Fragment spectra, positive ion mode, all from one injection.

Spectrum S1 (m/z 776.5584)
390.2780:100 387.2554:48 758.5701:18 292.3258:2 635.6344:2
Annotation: Tentative composition C45H79NO7P+. Estimated probability 0.80. Retention 1245 s.
Peak formulas, by exact mass: 390.2780 C20H41NO4P+; 387.2554 C24H35O4+

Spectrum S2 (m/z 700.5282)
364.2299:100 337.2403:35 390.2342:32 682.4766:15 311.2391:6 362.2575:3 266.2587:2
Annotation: The ion is C39H75NO7P+. Likely class: Glycerophospholipids. This scan alone may not settle the call. Estimated probability 0.97. Retention 1252 s.
Peak formulas, by exact mass: 364.2299 C24H30NO2+; 311.2391 C22H31O+

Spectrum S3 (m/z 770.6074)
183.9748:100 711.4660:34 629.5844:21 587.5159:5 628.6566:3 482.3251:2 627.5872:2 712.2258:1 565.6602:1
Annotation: Tentative composition C44H85NO7P+. This scan alone may not settle the call. Some main peaks are unassigned, so the spectrum may be mixed. Retention 1266 s.

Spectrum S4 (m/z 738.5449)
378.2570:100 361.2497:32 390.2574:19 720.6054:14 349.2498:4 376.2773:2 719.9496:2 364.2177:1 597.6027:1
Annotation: The ion is C42H77NO7P+. This scan alone may not settle the call. Estimated probability 0.98. Retention 1268 s.

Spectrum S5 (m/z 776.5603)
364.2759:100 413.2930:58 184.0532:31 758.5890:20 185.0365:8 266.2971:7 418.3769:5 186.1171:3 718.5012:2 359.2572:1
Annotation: Tentative composition C45H79NO7P+. Estimated probability 0.62. Retention 1271 s.
Peak formulas, by exact mass: 185.0365 C8H10O3P+

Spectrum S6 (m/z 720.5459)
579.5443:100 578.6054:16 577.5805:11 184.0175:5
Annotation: Tentative composition C39H77NO8P+. What was isolated is the M+2 isotope of that ion. Retention 1272 s.

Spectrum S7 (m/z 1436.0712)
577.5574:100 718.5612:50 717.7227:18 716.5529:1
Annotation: The ion is C78H153N2O16P2+. Another ion of the same compound would help confirm this. Some main peaks are unassigned, so the spectrum may be mixed. Retention 1272 s.

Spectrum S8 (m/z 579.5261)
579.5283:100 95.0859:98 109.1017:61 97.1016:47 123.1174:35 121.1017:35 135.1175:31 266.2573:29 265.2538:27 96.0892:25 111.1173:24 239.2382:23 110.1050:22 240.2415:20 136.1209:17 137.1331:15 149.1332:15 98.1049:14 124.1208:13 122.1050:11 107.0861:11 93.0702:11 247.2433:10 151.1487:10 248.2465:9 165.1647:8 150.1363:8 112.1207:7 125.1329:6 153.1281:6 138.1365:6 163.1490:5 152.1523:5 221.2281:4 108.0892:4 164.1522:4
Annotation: Small ions: 165.1647 C12H21+, 163.1490 C12H19+, 153.1281 C10H17O+, 151.1487 C11H19+, 149.1332 C11H17+, 137.1331 C10H17+, 135.1175 C10H15+, 125.1329 C9H17+, 123.1174 C9H15+, 121.1017 C9H13+, 111.1173 C8H15+, 109.1017 C8H13+, 107.0861 C8H11+, 97.1016 C7H13+, 95.0859 C7H11+, 93.0702 C7H9+. Tentative formulas, best first: C39H67N2O+, score 0.14. Retention 1275 s.

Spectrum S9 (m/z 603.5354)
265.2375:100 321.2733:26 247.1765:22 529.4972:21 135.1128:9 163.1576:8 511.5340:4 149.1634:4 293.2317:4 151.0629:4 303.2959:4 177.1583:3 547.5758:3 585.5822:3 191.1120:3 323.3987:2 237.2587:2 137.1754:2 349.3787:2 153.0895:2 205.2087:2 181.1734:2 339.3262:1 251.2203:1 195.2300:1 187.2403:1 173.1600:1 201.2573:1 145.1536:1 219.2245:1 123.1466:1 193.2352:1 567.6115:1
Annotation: Tentative composition C39H71O4+. This scan alone may not settle the call. Some main peaks are unassigned, so the spectrum may be mixed. Retention 1275 s.

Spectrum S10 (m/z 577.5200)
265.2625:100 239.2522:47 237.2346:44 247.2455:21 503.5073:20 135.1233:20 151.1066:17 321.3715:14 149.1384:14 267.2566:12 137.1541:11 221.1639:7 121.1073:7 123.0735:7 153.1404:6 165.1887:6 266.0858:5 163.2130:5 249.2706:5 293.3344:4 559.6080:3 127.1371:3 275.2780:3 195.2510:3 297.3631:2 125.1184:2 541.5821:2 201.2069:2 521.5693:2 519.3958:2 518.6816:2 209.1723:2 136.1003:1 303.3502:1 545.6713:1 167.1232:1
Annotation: The ion is C37H69O4+. This scan alone may not settle the call. Some main peaks are unassigned, so the spectrum may be mixed. Retention 1279 s.

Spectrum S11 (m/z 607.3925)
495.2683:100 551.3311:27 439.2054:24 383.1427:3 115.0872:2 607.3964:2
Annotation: Ion C38H56O4P+, likely [M+H]+ of C38H55O4P; structure open. Estimated probability 0.88. Retention 1287 s.
Candidates for C38H55O4P [M+H]+, with the chance of each: CC(C)(C)c1ccc(OP(=O)(Oc2ccc(C(C)(C)C)cc2C(C)(C)C)Oc2ccc(C(C)(C)C)cc2C(C)(C)C)cc1 (in silico), p=0.16; (2-tert-butylphenyl) bis(2,4-ditert-butylphenyl) phosphate, CC(C)(C)c1ccc(OP(=O)(Oc2ccccc2C(C)(C)C)Oc2ccc(C(C)(C)C)cc2C(C)(C)C)c(C(C)(C)C)c1, p=0.04; something else, p=0.80
Peak formulas, by exact mass: 607.3964 C38H56O4P+ (precursor); 551.3311 C34H48O4P+ (C4H8 lost); 495.2683 C30H40O4P+; 439.2054 C26H32O4P+

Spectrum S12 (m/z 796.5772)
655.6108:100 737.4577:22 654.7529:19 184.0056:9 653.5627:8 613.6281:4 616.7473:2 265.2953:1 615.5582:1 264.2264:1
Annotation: Tentative composition C45H81NO8P+. What was isolated is the M+2 isotope of that ion. Retention 1290 s.

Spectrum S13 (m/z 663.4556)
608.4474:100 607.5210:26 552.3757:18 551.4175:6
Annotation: The ion is C42H64O4P+. This scan alone may not settle the call. Some main peaks are unassigned, so the spectrum may be mixed. Retention 1293 s.

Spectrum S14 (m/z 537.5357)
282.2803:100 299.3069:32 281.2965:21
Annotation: Likely N-[2-(hexadecanoylamino)ethyl]hexadecanamide, CCCCCCCCCCCCCCCC(=O)NCCNC(=O)CCCCCCCCCCCCCCC or a close isomer (C34H68N2O2, [M+H]+). Likely class: Fatty Acyls. Estimated probability 0.73. Retention 1302 s.
Candidates for C34H68N2O2 [M+H]+, with the chance of each: N-[2-(hexadecanoylamino)ethyl]hexadecanamide, CCCCCCCCCCCCCCCC(=O)NCCNC(=O)CCCCCCCCCCCCCCC, p=0.73; 2-hexyl-N-[2-(2-hexyldecanoylamino)ethyl]decanamide, CCCCCCCCC(CCCCCC)C(=O)NCCNC(=O)C(CCCCCC)CCCCCCCC, p=0.04; something else, p=0.23
Peak formulas, by exact mass: 299.3069 C18H39N2O+; 282.2803 C18H36NO+; 281.2965 C18H37N2+

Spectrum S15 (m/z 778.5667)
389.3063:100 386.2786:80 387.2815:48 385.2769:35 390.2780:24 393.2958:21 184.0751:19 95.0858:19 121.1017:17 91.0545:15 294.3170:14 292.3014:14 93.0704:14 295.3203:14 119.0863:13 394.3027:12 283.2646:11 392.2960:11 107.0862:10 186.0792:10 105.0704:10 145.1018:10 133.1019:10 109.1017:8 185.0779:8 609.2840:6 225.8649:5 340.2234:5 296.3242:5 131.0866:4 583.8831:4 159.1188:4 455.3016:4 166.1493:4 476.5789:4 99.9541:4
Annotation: Tentative composition C45H79NO7P+. What was isolated is the M+2 isotope of that ion. Estimated probability 0.51. Retention 1309 s.

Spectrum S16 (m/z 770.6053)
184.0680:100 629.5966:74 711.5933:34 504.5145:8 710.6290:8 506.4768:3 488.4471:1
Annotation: Tentative composition C44H85NO7P+. Retention 1313 s.

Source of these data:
Organism: Homo sapiens
Acquired on: LTQ Orbitrap Velos
Strain: HEK293T-ACE2
Treatment: mock infection
Time: 24 h
Material: cells
Project: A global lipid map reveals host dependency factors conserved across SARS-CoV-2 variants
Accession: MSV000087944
